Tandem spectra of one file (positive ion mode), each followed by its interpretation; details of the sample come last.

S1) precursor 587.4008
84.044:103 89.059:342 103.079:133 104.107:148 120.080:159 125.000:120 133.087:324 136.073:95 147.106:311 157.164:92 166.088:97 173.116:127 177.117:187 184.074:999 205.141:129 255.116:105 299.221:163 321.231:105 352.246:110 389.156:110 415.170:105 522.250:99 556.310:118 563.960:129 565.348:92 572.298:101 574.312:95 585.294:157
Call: Fragments with one fitting formula: 120.080 C8H10N+, 104.107 C5H14NO+, 84.044 C4H6NO+. Formula: undetermined. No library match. Retention 5.0 min.

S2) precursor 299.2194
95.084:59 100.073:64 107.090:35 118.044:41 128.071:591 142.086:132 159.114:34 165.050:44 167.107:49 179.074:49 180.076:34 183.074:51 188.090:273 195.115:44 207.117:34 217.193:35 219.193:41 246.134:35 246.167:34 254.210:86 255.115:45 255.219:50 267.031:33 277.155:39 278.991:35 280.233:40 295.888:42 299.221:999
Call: Formula: undetermined. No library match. Retention 5.0 min.

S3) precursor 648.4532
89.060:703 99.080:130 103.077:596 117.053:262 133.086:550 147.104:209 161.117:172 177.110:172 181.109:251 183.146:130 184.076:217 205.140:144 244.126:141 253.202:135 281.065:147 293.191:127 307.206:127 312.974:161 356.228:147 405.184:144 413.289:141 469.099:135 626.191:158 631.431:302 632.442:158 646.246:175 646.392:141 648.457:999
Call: Fragments with one fitting formula: 161.117 C8H17O3+, 133.086 C6H13O3+, 89.060 C4H9O2+. Formula: undetermined. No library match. Retention 5.0 min.

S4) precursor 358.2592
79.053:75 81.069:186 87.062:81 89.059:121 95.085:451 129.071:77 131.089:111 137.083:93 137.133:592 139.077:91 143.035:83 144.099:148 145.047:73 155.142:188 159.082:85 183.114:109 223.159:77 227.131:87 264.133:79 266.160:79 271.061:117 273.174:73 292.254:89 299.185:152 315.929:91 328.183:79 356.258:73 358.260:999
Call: Best ion formula, uncertain: C19H36NO5+. This scan alone may not settle the call. Retention 5.1 min.

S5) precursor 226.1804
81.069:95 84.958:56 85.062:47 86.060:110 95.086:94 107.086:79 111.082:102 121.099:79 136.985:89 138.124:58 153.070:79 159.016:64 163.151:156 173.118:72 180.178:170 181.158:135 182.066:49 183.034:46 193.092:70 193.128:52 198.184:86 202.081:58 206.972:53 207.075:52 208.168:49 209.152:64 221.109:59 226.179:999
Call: Ion formula C13H24NO2+; adduct and structure open. Retention 5.1 min.

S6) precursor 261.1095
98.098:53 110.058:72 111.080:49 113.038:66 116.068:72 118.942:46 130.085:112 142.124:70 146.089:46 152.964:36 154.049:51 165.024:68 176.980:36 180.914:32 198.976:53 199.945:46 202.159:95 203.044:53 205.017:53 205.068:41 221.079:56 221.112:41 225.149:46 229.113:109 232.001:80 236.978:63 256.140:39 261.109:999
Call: Best ion formula, uncertain: C13H18NaO4+. This scan alone may not settle the call. Retention 5.1 min.

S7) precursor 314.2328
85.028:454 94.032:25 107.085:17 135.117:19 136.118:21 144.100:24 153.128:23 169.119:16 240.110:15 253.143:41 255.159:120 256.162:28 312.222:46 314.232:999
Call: Ion formula C17H32NO4+; adduct and structure open. This scan alone may not settle the call. Retention 5.1 min.
Assigned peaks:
85.028: C4H5O2+
135.117: C10H15+
153.128: C10H17O+
255.159: C14H23O4+ loss of C3H9N
314.232: C17H32NO4+ (precursor)

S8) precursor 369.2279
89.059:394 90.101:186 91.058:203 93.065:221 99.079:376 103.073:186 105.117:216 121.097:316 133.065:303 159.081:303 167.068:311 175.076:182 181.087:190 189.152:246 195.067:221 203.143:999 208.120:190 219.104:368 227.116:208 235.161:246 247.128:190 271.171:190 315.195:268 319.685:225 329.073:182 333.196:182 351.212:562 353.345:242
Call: Ion formula C20H33O6+; adduct and structure open. This scan alone may not settle the call. Some main peaks are unassigned, so the spectrum may be mixed. Retention 5.2 min.

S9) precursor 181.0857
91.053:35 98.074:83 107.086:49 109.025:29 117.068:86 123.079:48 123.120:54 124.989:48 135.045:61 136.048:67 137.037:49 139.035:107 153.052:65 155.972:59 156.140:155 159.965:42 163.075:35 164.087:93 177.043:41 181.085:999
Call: Ion formula C10H13O3+; adduct and structure open. This scan alone may not settle the call. Retention 5.2 min.

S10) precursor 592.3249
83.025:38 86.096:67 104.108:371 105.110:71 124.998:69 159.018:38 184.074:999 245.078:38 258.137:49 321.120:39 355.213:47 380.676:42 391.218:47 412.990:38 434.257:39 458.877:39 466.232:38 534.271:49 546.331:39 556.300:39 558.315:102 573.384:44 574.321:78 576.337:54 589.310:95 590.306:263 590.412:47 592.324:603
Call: Ion C28H51NO10P+, likely [M+H]+ of C28H50NO10P; structure open. Retention 5.2 min.
Assigned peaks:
86.096: C5H12N+
104.108: C5H14NO+
184.074: C5H15NO4P+
592.324: C28H51NO10P+ (precursor)
Structure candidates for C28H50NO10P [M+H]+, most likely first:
2-(prostaglandin H2)-glycero-3-phosphocholine, CCCCCC(O)C=CC1C2CC(OO2)C1CC=CCCCC(=O)OC(CO)COP(=O)([O-])OCC[N+](C)(C)C 0.38
2-(prostaglandin E2)-glycero-3-phosphocholine, CCCCCC(O)C=CC1C(O)CC(=O)C1CC=CCCCC(=O)OC(CO)COP(=O)([O-])OCC[N+](C)(C)C 0.37
other 0.25

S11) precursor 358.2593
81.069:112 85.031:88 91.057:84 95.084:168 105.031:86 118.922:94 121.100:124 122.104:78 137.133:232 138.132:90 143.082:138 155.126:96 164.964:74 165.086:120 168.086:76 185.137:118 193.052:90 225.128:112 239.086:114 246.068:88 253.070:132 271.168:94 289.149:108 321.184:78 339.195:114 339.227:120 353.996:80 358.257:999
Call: Best ion formula, uncertain: C19H36NO5+. This scan alone may not settle the call. Retention 5.2 min.

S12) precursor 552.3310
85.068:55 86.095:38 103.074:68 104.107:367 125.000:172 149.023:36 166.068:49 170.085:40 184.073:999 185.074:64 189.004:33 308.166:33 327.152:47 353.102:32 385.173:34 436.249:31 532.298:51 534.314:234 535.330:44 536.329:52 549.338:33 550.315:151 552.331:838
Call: Tentatively the lipid LPC 18:2;O2 (C26H50NO9P, [M+H]+). Retention 5.2 min.
Assigned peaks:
104.107: C5H14NO+
125.000: C2H6O4P+
184.073: C5H15NO4P+
552.331: C26H51NO9P+ (precursor)

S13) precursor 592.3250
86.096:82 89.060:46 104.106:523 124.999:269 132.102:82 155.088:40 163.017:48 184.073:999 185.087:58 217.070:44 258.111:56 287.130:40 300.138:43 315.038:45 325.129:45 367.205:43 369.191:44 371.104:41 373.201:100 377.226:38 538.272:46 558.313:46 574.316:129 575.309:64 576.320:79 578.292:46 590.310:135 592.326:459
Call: Tentatively 2-(prostaglandin H2)-glycero-3-phosphocholine, CCCCCC(O)C=CC1C2CC(OO2)C1CC=CCCCC(=O)OC(CO)COP(=O)([O-])OCC[N+](C)(C)C or a related isomer (C28H50NO10P, [M+H]+). Retention 5.2 min.
Assigned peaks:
86.096: C5H12N+
89.060: C4H9O2+
104.106: C5H14NO+
124.999: C2H6O4P+
132.102: C6H14NO2+
184.073: C5H15NO4P+
217.070: C9H13O6+
258.111: C8H21NO6P+
300.138: C21H18NO+
325.129: C16H21O7+
367.205: C20H32O4P+
369.191: C19H29O7+
574.316: C28H49NO9P+ loss of H2O
592.326: C28H51NO10P+ (precursor)
Structure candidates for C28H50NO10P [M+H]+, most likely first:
2-(prostaglandin E2)-glycero-3-phosphocholine, CCCCCC(O)C=CC1C(O)CC(=O)C1CC=CCCCC(=O)OC(CO)COP(=O)([O-])OCC[N+](C)(C)C 0.27
2-(prostaglandin H2)-glycero-3-phosphocholine, CCCCCC(O)C=CC1C2CC(OO2)C1CC=CCCCC(=O)OC(CO)COP(=O)([O-])OCC[N+](C)(C)C 0.26
other 0.47

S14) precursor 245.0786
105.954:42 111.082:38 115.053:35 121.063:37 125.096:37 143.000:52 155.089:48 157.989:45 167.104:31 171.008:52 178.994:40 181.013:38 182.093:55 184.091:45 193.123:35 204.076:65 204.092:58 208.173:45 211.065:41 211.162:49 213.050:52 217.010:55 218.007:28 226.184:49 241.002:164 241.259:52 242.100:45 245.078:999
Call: Ion formula C12H14NaO4+; adduct and structure open. Another ion of the same compound would help confirm this. Retention 5.2 min.

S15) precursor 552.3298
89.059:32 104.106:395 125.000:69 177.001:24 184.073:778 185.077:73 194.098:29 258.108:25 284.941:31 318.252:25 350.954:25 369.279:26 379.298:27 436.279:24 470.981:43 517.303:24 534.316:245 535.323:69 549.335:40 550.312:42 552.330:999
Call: Best ion formula, uncertain: C26H51NO9P+. This scan alone may not settle the call. Retention 5.2 min.
Assigned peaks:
89.059: C4H9O2+
104.106: C5H14NO+
125.000: C2H6O4P+
184.073: C5H15NO4P+
552.330: C26H51NO9P+ (precursor)

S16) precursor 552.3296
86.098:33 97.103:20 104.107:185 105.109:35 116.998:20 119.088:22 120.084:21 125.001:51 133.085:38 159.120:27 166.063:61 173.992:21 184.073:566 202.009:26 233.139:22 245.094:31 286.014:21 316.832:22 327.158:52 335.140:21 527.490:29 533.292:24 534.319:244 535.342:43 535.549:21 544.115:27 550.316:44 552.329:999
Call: Best ion formula, uncertain: C26H51NO9P+. Retention 5.2 min.
Assigned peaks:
104.107: C5H14NO+
166.063: C5H13NO3P+
184.073: C5H15NO4P+
245.094: C11H18O4P+
327.158: C13H28O7P+
534.319: C26H49NO8P+ loss of H2O
552.329: C26H51NO9P+ (precursor)

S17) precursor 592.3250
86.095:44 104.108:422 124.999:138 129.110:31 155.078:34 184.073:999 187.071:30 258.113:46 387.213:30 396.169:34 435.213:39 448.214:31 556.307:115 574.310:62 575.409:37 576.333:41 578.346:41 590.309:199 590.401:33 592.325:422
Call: Ion C28H51NO10P+, likely [M+H]+ of C28H50NO10P; structure open. Retention 5.3 min.
Assigned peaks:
104.108: C5H14NO+
124.999: C2H6O4P+
184.073: C5H15NO4P+
258.113: C15H16NO3+
592.325: C28H51NO10P+ (precursor)
Structure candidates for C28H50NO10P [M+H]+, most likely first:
2-(prostaglandin E2)-glycero-3-phosphocholine, CCCCCC(O)C=CC1C(O)CC(=O)C1CC=CCCCC(=O)OC(CO)COP(=O)([O-])OCC[N+](C)(C)C 0.30
2-(prostaglandin H2)-glycero-3-phosphocholine, CCCCCC(O)C=CC1C2CC(OO2)C1CC=CCCCC(=O)OC(CO)COP(=O)([O-])OCC[N+](C)(C)C 0.30
other 0.40

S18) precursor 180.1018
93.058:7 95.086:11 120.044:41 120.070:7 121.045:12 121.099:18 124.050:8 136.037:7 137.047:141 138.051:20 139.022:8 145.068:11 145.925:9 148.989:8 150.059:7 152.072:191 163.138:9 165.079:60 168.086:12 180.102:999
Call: Ion formula C10H14NO2+; adduct and structure open. This scan alone may not settle the call. Retention 5.3 min.
Assigned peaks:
95.086: C7H11+ loss of C3H3NO2
120.044: C7H6NO+ loss of C3H8O
137.047: C7H7NO2+•
165.079: C9H11NO2+•
180.102: C10H14NO2+ (precursor)

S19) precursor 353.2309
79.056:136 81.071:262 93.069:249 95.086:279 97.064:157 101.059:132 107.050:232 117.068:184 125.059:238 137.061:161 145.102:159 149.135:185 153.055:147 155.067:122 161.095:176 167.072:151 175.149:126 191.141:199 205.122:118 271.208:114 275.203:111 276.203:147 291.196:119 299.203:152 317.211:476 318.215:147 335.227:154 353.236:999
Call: Mass differences fit 2 H2O to 317.211. Fragments with one fitting formula: 153.055 C8H9O3+, 125.059 C7H9O2+, 95.086 C7H11+, 93.069 C7H9+. Formula: undetermined. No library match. Retention 5.3 min.

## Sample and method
Organism: Homo sapiens
Mass spectrometer: maXis 4G
Preparation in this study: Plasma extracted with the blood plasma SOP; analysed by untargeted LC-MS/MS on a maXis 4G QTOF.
Material: blood plasma
Clinical group: healthy
Data set: Nobel twin study blood plasma
